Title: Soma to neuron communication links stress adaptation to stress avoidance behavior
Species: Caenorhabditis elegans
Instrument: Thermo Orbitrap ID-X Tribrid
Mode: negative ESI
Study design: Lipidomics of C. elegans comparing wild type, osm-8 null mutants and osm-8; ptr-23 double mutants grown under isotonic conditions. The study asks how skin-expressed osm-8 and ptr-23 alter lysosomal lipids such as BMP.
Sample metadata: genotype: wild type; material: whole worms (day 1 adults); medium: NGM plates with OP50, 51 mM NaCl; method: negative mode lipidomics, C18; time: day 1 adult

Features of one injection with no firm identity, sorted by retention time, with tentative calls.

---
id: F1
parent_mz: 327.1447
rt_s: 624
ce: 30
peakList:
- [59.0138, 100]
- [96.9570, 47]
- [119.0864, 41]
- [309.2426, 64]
Best ion formula, uncertain: C16H23O7-. (p = 0.84) The spectrum may be mixed.
Peaks: 59.0138 C2H3O2-; 119.0864 C9H11-

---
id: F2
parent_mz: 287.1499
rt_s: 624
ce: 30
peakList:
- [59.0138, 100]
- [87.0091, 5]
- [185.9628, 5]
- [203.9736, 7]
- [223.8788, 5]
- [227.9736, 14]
Best ion formula, uncertain: C14H23O6-. (p = 0.57) The spectrum may be mixed.
Peaks: 59.0138 C2H3O2-; 87.0091 C3H3O3-

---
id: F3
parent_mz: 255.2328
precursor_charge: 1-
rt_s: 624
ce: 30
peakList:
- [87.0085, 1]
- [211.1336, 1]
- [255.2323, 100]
Best ion formula, uncertain: C16H31O2-. This scan alone may not settle the call.

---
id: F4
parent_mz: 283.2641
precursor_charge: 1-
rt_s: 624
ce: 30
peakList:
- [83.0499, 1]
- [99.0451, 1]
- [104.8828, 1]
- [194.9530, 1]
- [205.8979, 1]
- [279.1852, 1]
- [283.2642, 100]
Best ion formula, uncertain: C18H35O2-. Possibly formed in the source.

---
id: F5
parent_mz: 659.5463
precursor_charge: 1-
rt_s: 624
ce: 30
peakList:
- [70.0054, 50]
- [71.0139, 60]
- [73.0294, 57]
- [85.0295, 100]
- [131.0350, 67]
Best ion formula, uncertain: C38H75O8-. (p = 0.64).
Peaks: 71.0139 C3H3O2-; 73.0294 C3H5O2-; 85.0295 C4H5O2-; 131.0350 C5H7O4-

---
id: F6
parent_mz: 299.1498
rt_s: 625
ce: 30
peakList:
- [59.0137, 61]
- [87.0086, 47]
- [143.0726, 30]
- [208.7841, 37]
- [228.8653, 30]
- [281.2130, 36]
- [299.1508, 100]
Best ion formula, uncertain: C15H23O6-. This scan alone may not settle the call. The spectrum may be mixed.

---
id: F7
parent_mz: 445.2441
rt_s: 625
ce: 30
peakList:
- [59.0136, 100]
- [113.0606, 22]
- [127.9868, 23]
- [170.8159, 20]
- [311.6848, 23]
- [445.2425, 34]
Best ion formula, uncertain: C22H37O9-. This scan alone may not settle the call. (p = 0.89) The spectrum may be mixed.
Peaks: 59.0136 C2H3O2-; 113.0606 C6H9O2-; 445.2425 precursor

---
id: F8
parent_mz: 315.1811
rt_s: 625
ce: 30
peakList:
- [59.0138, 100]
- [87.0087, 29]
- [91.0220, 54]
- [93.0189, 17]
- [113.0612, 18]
Ion formula C16H27O6-; adduct and structure open. This scan alone may not settle the call. (p = 0.97) The spectrum may be mixed.
Peaks: 59.0138 C2H3O2-; 87.0087 C3H3O3-; 93.0189 C2H5O4-; 113.0612 C6H9O2-

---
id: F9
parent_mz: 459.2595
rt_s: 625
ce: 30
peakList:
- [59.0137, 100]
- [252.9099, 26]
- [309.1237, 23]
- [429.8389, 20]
Best ion formula, uncertain: C23H39O9-. (p = 0.76) The spectrum may be mixed.
Peaks: 59.0137 C2H3O2-

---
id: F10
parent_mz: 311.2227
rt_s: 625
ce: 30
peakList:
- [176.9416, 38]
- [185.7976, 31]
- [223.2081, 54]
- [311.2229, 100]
Ion formula C18H31O4-; adduct and structure open. This scan alone may not settle the call. The spectrum may be mixed.

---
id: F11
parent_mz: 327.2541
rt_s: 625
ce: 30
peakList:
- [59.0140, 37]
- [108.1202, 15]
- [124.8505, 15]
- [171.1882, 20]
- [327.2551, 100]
Best ion formula, uncertain: C19H35O4-. The spectrum may be mixed.

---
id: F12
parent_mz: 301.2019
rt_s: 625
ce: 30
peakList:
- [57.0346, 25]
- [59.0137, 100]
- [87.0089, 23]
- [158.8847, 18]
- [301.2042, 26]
Best ion formula, uncertain: C16H29O5-. (p = 0.90) The spectrum may be mixed.
Peaks: 57.0346 C3H5O-; 59.0137 C2H3O2-; 87.0089 C3H3O3-; 301.2042 precursor

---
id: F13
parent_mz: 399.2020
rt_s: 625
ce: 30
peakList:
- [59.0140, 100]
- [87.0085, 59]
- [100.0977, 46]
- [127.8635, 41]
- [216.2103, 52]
Best ion formula, uncertain: C20H31O8-. (p = 0.89) The spectrum may be mixed.
Peaks: 59.0140 C2H3O2-; 87.0085 C3H3O3-

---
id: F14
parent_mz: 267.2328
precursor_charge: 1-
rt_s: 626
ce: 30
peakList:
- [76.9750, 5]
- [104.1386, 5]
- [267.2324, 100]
Ion formula C17H31O2-; adduct and structure open. Possibly formed in the source.

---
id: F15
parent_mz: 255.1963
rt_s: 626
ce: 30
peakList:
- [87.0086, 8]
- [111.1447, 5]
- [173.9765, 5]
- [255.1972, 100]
Ion formula C15H27O3-; adduct and structure open. The spectrum may be mixed.

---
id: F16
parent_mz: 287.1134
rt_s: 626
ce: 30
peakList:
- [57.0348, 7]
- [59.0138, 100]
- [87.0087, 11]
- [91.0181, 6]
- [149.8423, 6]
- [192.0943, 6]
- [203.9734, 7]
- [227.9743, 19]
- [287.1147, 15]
Best ion formula, uncertain: C13H19O7-. (p = 0.56) The spectrum may be mixed.
Peaks: 57.0348 C3H5O-; 59.0138 C2H3O2-; 87.0087 C3H3O3-; 287.1147 precursor

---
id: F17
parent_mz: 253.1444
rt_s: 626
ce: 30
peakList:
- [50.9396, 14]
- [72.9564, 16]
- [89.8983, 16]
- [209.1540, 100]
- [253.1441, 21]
Likely formula C14H22O4 ([M-H]-, ion C14H21O4-). (p = 0.78) The spectrum may be mixed.
Possible structures for C14H22O4 [M-H]- (probability): C=C1C(=O)OC(CCCCCCCC)C1C(=O)O: 0.26; 4-methyl-2-octyl-5-oxo-2H-furan-3-carboxylic acid, CCCCCCCCC1OC(=O)C(C)=C1C(=O)O: 0.03; something else: 0.71
Peaks: 209.1540 C13H21O2-; 253.1441 precursor

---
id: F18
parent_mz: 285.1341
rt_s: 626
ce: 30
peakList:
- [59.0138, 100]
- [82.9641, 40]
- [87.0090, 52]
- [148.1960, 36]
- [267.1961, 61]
Best ion formula, uncertain: C14H21O6-. This scan alone may not settle the call. (p = 0.87) The spectrum may be mixed.
Peaks: 59.0138 C2H3O2-; 87.0090 C3H3O3-

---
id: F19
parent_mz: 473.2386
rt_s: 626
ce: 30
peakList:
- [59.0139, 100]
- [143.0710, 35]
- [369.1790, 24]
Best ion formula, uncertain: C23H37O10-. This scan alone may not settle the call. (p = 0.71) The spectrum may be mixed.
Peaks: 59.0139 C2H3O2-; 143.0710 C7H11O3-
